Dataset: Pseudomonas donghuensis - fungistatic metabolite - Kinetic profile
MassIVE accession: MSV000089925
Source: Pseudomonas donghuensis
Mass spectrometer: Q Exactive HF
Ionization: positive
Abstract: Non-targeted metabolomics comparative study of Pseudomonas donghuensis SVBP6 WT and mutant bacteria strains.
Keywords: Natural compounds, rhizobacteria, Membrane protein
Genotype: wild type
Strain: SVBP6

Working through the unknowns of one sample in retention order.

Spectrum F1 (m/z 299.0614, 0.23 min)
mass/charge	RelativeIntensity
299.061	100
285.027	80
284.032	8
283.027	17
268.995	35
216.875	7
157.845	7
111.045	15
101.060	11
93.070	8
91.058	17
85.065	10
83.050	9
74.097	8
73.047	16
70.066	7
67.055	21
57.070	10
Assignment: By mass alone: 93.070 C7H9+, 85.065 C5H9O+, 74.097 C4H12N+.

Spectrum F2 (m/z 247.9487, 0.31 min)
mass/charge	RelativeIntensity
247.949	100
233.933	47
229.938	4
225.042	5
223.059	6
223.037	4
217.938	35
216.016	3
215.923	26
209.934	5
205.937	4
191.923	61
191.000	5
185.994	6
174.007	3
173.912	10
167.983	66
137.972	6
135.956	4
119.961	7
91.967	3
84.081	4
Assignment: Likely inorganic or metal-containing ion. (p = 0.80)

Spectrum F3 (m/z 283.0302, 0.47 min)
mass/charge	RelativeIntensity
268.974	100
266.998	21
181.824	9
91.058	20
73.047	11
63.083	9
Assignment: Likely inorganic or metal-containing ion. (p = 0.80)
